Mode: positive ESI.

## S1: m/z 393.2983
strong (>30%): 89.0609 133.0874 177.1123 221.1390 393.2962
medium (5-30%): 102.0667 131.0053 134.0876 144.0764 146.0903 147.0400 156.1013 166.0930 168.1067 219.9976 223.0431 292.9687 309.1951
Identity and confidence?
Ion formula probably C22H42NaO4+. Another ion of the same compound would help confirm this. RT 4.7 min.

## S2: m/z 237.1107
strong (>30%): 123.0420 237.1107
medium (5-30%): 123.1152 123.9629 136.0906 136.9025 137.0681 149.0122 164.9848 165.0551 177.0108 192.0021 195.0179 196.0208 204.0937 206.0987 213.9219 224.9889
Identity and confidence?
Ion formula probably C13H17O4+. This scan alone may not settle the call. RT 4.8 min.

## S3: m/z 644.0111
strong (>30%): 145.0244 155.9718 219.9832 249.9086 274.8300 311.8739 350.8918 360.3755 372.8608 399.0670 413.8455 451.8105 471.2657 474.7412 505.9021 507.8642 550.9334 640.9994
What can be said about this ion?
Likely inorganic or metal-containing ion. RT 4.8 min.

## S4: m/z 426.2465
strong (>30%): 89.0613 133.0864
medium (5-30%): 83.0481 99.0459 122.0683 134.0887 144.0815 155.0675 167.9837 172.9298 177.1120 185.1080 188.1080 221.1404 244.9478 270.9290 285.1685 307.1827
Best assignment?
No formula scored well. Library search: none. RT 4.8 min.

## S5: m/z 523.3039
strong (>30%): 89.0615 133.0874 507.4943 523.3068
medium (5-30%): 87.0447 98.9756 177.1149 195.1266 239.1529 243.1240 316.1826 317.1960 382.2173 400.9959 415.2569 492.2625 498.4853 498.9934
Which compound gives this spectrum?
Ion formula probably C30H44NaO6+. This scan alone may not settle the call. RT 4.8 min.

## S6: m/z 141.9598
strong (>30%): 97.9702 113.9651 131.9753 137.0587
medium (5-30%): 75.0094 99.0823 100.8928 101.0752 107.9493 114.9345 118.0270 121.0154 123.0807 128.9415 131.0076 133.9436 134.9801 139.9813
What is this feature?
Likely inorganic or metal-containing ion. RT 4.8 min.

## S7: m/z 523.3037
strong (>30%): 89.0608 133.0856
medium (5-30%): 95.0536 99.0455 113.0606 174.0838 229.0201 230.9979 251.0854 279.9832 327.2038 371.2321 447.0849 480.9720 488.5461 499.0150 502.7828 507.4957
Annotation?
Fragment formulas: 251.0854 C20H11+, 113.0606 C6H9O2+. Ion formula probably C30H44NaO6+. Some main peaks are unassigned, so the spectrum may be mixed. RT 4.8 min.

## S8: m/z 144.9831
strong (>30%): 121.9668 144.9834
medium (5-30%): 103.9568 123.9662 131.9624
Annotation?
Reads as chromium adduct ion (CrC2H7NO3+). This scan alone may not settle the call. RT 4.8 min.

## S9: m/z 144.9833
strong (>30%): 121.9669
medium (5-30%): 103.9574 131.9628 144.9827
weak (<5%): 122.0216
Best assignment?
Reads as chromium adduct ion (CrC2H7NO3+). This scan alone may not settle the call. RT 4.8 min.

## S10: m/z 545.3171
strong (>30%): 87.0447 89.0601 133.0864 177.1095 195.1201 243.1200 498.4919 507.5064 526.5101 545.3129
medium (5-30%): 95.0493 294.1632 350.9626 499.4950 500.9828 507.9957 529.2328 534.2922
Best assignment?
No formula scored well. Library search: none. RT 4.9 min.

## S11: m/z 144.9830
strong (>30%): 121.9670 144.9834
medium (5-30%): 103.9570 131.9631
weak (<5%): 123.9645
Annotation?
Reads as chromium adduct ion (CrC2H7NO3+). This scan alone may not settle the call. RT 4.9 min.

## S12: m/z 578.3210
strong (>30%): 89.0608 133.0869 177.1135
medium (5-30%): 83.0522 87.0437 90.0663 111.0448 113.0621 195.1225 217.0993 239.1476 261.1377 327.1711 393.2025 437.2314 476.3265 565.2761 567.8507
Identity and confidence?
No formula scored well. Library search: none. RT 4.9 min.

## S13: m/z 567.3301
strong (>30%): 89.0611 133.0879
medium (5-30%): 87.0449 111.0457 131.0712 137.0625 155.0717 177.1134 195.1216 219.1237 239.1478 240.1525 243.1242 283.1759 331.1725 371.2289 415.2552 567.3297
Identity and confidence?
No formula scored well. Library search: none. RT 4.9 min.

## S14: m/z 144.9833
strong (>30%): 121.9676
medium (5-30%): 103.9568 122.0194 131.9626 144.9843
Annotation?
Reads as chromium adduct ion (CrC2H7NO3+). This scan alone may not settle the call. RT 4.9 min.

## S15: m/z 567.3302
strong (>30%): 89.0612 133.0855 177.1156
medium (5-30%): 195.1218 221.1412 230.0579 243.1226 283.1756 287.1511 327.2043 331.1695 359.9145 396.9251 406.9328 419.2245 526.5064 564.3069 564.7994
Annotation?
Peaks explained: 283.1756 C12H27O7+, 195.1218 C8H19O5+. Ion formula probably C32H48NaO7+. RT 4.9 min.

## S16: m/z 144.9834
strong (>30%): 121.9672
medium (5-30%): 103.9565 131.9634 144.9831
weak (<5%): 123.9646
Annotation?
Reads as chromium adduct ion (CrC2H7NO3+). This scan alone may not settle the call. RT 5.0 min.

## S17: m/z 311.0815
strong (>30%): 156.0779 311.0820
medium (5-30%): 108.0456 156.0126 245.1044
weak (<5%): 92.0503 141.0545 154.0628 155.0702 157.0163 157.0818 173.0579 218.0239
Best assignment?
Main product ions: 245.1044 C12H13N4O2+, 218.0239 C6H8N3O4S+, 155.0702 C8H11O3+, 92.0503 C6H6N+. Likely Sulfadimethoxine, COc1cc(NS(=O)(=O)c2ccc(N)cc2)nc(OC)n1 (C12H14N4O4S, [M+H]+). RT 5.0 min.
Chance of each structure for C12H14N4O4S [M+H]+: Sulfadimethoxine, COc1cc(NS(=O)(=O)c2ccc(N)cc2)nc(OC)n1 0.79 | sulphamoprine, COc1cc(OC)nc(NS(=O)(=O)c2ccc(N)cc2)n1 0.09 | Sulfadoxine, COc1ncnc(NS(=O)(=O)c2ccc(N)cc2)c1OC 0.05 | something else 0.07

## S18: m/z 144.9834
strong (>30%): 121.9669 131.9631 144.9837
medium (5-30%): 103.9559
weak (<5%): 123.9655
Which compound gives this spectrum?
Reads as chromium adduct ion (CrC2H7NO3+). This scan alone may not settle the call. RT 5.1 min.

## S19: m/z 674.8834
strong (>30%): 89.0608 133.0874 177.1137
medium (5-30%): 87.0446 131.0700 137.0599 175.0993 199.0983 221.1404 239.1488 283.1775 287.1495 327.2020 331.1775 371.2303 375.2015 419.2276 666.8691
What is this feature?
No formula scored well. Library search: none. RT 5.1 min.

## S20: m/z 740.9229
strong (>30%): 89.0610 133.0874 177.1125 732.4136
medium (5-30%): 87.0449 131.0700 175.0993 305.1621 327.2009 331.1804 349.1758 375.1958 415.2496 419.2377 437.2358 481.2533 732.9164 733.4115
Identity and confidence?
No formula scored well. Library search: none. RT 5.2 min.

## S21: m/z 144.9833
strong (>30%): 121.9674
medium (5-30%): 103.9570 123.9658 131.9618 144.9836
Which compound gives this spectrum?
Reads as chromium adduct ion (CrC2H7NO3+). This scan alone may not settle the call. RT 5.2 min.

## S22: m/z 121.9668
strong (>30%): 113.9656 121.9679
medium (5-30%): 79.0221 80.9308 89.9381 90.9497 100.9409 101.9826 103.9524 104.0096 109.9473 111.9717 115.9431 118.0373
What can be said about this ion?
Likely inorganic or metal-containing ion. RT 5.3 min.

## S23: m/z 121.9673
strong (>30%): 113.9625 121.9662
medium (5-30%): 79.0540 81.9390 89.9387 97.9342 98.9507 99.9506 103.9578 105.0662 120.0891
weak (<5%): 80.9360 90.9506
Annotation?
Likely inorganic or metal-containing ion. RT 5.3 min.

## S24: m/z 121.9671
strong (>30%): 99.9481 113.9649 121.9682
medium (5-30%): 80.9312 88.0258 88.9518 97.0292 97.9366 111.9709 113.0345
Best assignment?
Likely inorganic or metal-containing ion. RT 5.3 min.

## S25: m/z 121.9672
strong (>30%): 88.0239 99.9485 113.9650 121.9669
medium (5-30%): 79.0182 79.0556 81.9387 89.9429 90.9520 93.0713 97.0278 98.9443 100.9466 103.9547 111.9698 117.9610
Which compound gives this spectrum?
Likely inorganic or metal-containing ion. RT 5.3 min.

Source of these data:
Species: Mus musculus
Acquired on: maXis 4G
Preparation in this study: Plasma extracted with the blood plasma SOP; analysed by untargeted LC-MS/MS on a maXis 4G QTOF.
Run details: group: germ-free mouse
Data set: Nobel twin study blood plasma
Keywords: blood, serum, twins, NAFLD, Cirrhosis
